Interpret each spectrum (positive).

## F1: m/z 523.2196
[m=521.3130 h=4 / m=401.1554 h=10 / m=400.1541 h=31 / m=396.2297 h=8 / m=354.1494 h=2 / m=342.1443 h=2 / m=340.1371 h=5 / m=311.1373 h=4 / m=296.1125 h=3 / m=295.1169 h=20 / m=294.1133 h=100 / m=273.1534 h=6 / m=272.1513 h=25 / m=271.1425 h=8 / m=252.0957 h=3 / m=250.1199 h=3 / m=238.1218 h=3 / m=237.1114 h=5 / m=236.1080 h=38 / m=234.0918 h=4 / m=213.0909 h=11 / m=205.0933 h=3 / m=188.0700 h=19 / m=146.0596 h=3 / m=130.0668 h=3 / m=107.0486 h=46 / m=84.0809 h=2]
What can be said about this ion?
Tentative composition C32H31N2O5+. RT = 3.4 min.
Peak formulas, by exact mass: m/z 400.1541 C25H22NO4+ (loss of C7H9NO); m/z 294.1133 C21H14N2+•; m/z 272.1513 C16H20N2O2+•; m/z 271.1425 C16H19N2O2+; m/z 213.0909 C14H13O2+; m/z 188.0700 C11H10NO2+; m/z 107.0486 C7H7O+

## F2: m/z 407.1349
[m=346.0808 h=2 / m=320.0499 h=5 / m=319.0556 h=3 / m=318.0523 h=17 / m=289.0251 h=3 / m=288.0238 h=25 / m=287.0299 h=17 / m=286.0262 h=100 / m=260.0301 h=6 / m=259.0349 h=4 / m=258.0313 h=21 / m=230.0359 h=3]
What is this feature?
Amlodipine metabolite M9, CCOC(=O)c1c(COCCN)nc(C)c(C(=O)OC)c1-c1ccccc1Cl; C20H23ClN2O5, [M+H]+. No standard was run. Some main peaks are unassigned, so the spectrum may be mixed. RT = 3.4 min

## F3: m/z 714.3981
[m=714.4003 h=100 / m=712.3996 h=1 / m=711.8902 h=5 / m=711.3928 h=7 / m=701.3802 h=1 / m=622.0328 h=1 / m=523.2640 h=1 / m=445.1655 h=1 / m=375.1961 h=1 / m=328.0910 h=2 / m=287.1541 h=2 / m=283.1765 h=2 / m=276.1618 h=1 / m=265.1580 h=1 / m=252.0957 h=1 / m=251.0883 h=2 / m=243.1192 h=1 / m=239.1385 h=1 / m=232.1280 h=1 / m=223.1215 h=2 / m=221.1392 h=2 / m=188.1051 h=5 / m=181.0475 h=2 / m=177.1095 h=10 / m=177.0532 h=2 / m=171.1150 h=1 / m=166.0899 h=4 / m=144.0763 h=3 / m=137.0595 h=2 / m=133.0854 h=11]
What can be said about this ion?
Small ions: 144.0763 C5H10N3O2+, 133.0854 C6H13O3+. Often a marker: 133.0854 (polyethylene glycol unit); isomers are possible. RT = 3.5 min

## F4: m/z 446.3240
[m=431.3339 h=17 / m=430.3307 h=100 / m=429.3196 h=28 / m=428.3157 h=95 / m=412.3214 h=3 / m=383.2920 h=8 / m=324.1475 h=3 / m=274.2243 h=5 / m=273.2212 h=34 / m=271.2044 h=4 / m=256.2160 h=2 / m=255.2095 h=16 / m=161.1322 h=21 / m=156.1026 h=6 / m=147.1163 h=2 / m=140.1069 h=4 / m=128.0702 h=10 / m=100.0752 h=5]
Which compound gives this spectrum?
Composition C27H44NO4+; not identified further. Likely class: Steroids and steroid derivatives. RT = 3.5 min.
Peak formulas, by exact mass: m/z 428.3157 C27H42NO3+ (loss of H2O); m/z 383.2920 C26H39O2+ (loss of CH5NO2); m/z 273.2212 C19H29O+ (loss of C8H15NO3); m/z 271.2044 C19H27O+ (loss of C8H17NO3); m/z 255.2095 C19H27+ (loss of C8H17NO4); m/z 161.1322 C12H17+; m/z 128.0702 C6H10NO2+; m/z 100.0752 C5H10NO+

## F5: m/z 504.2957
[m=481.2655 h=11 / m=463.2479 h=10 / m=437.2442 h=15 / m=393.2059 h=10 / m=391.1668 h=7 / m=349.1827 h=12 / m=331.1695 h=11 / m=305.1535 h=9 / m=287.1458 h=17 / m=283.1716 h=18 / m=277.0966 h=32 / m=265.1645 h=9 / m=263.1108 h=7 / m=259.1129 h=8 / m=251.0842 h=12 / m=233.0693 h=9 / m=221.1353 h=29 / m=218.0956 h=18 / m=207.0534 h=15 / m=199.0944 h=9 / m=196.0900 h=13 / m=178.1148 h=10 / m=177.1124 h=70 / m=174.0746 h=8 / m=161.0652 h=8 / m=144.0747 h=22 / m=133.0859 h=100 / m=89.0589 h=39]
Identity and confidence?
Small ions: 133.0859 C6H13O3+, 89.0589 C4H9O2+. Often a marker: 133.0859 (polyethylene glycol unit), 89.0589 (polyethylene glycol unit); isomers are possible. RT = 3.6 min

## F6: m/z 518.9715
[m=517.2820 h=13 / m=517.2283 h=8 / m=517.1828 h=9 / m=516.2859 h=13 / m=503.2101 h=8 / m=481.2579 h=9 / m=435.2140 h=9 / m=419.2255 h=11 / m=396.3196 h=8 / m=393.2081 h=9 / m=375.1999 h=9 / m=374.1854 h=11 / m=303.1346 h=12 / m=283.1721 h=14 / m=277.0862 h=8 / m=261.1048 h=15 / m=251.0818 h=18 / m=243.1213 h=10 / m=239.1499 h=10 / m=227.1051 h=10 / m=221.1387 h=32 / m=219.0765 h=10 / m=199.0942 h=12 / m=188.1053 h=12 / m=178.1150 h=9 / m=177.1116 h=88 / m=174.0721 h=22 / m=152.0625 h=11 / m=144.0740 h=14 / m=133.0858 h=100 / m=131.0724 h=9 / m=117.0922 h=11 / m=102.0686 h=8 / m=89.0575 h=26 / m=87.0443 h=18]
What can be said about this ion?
Small ions: 133.0858 C6H13O3+, 87.0443 C4H7O2+. Often a marker: 133.0858 (polyethylene glycol unit); isomers are possible. RT = 3.6 min

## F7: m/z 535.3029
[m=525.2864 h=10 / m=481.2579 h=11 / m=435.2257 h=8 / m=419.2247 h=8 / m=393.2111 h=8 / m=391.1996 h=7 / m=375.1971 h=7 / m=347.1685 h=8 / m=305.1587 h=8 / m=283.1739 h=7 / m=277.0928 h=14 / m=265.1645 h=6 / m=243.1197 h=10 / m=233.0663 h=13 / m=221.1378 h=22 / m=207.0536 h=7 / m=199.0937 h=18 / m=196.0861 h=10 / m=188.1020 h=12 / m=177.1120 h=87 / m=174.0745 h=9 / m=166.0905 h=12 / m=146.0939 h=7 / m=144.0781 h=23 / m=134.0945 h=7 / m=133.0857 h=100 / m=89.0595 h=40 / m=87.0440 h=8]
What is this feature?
Small ions: 133.0857 C6H13O3+, 89.0595 C4H9O2+, 87.0440 C4H7O2+. Often a marker: 133.0857 (polyethylene glycol unit), 89.0595 (polyethylene glycol unit); isomers are possible. RT = 3.7 min

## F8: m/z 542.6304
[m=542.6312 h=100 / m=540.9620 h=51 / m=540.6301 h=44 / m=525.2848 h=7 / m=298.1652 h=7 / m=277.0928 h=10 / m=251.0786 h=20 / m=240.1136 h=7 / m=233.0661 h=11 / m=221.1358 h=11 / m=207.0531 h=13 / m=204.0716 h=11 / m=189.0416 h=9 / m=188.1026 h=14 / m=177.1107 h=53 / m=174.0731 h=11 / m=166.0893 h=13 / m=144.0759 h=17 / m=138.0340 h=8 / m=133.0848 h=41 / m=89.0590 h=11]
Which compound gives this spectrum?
Small ions: 144.0759 C5H10N3O2+, 89.0590 C4H9O2+. Often a marker: 89.0590 (polyethylene glycol unit); isomers are possible. RT = 3.7 min

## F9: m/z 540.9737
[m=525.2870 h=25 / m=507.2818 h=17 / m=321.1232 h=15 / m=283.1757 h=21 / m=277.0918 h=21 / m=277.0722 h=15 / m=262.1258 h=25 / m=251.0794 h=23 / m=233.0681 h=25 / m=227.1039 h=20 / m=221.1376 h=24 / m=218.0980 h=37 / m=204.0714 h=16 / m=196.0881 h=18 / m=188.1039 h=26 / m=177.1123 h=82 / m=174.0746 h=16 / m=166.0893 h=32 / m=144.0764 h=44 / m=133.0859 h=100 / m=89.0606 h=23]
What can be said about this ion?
Small ions: 144.0764 C5H10N3O2+, 133.0859 C6H13O3+. Often a marker: 133.0859 (polyethylene glycol unit); isomers are possible. RT = 3.7 min

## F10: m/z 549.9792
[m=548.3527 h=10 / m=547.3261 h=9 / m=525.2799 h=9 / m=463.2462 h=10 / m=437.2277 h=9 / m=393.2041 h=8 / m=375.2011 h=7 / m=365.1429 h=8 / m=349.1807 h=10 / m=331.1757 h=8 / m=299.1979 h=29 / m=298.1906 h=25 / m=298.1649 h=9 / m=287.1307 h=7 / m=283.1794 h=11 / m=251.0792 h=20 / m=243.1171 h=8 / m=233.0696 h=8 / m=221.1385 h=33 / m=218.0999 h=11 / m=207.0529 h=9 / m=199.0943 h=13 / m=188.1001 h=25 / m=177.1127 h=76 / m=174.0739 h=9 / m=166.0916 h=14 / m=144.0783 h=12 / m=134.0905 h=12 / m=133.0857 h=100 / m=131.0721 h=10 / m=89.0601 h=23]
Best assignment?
Small ions: 133.0857 C6H13O3+, 89.0601 C4H9O2+. Often a marker: 133.0857 (polyethylene glycol unit), 89.0601 (polyethylene glycol unit); isomers are possible. RT = 3.7 min

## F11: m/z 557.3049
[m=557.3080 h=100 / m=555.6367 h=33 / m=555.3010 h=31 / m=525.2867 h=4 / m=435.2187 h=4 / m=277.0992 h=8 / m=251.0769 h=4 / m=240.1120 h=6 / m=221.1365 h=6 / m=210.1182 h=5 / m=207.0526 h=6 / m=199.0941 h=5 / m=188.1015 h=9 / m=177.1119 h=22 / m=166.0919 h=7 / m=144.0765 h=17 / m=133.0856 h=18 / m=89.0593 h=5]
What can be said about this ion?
Tentative composition C30H46NaO8+. RT = 3.7 min

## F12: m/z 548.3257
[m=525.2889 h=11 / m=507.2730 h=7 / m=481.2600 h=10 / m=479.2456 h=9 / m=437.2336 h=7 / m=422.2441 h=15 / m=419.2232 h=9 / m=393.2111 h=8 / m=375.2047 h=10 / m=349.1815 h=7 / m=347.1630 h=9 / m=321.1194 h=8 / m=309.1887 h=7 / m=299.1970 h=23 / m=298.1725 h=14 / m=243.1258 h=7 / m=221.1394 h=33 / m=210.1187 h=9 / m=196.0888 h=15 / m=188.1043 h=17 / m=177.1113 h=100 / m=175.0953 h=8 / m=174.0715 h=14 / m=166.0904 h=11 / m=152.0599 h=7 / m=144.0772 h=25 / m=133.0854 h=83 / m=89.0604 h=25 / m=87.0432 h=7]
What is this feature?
Small ions: 133.0854 C6H13O3+, 87.0432 C4H7O2+. Often a marker: 133.0854 (polyethylene glycol unit); isomers are possible. RT = 3.7 min

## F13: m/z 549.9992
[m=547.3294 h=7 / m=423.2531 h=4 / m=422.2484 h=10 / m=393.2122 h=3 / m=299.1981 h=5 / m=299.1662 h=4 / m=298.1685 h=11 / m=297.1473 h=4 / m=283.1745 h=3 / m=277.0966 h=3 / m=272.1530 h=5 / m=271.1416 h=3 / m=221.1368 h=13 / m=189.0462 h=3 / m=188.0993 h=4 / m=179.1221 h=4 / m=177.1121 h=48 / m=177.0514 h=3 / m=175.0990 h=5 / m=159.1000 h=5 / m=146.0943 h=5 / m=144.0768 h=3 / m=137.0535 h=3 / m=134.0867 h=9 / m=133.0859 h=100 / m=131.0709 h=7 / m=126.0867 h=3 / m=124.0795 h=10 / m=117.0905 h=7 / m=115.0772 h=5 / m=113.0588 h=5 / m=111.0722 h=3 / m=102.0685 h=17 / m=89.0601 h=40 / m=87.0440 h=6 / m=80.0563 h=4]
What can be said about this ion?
Small ions: 133.0859 C6H13O3+, 117.0905 C6H13O2+, 89.0601 C4H9O2+, 87.0440 C4H7O2+. Often a marker: 133.0859 (polyethylene glycol unit), 89.0601 (polyethylene glycol unit); isomers are possible. RT = 3.7 min

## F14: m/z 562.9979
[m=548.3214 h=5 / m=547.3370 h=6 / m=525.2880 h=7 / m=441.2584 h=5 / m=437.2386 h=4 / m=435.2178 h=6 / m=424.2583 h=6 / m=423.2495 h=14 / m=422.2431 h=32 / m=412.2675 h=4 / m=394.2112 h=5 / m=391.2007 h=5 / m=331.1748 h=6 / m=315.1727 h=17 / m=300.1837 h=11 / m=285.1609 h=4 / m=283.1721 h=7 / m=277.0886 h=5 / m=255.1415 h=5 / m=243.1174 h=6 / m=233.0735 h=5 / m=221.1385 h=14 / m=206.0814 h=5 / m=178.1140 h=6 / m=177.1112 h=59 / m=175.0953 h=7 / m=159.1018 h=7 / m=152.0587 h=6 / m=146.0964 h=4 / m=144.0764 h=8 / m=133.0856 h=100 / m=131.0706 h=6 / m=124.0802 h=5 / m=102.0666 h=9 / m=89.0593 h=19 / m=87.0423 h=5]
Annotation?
Small ions: 159.1018 C8H15O3+, 144.0764 C5H10N3O2+, 133.0856 C6H13O3+, 131.0706 C6H11O3+, 89.0593 C4H9O2+. Often a marker: 133.0856 (polyethylene glycol unit), 89.0593 (polyethylene glycol unit); isomers are possible. RT = 3.7 min

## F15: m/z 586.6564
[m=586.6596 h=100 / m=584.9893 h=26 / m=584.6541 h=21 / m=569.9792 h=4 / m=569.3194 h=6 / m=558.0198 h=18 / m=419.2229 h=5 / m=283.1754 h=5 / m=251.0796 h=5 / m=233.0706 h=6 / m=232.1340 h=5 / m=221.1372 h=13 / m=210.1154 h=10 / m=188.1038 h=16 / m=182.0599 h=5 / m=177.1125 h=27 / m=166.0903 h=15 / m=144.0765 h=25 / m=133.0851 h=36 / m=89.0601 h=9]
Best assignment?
Small ions: 144.0765 C5H10N3O2+, 89.0601 C4H9O2+. Often a marker: 89.0601 (polyethylene glycol unit); isomers are possible. RT = 3.8 min

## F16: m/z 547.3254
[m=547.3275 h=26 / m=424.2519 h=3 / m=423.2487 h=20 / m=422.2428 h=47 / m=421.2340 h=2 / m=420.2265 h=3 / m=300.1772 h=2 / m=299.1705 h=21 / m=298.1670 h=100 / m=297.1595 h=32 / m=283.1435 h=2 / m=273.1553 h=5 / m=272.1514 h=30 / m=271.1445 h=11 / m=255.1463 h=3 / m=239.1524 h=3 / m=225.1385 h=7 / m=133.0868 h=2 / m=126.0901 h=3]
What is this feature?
Tentative composition C32H43N4O4+. This scan alone may not settle the call. RT = 3.8 min.
Peak formulas, by exact mass: m/z 547.3275 C32H43N4O4+ precursor; m/z 422.2428 C25H32N3O3+ (loss of C7H11NO); m/z 298.1670 C18H22N2O2+•; m/z 297.1595 C18H21N2O2+; m/z 272.1514 C16H20N2O2+•; m/z 271.1445 C16H19N2O2+; m/z 225.1385 C15H17N2+

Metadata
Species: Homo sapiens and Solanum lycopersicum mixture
Mass spectrometer: maXis
This injection: extract: 70/30 methanol/water, SPE Oasis HLB; serum percent: 0; material: mixture of human serum (NIST SRM 1950), human fecal extracts and tomato seedling extract
Data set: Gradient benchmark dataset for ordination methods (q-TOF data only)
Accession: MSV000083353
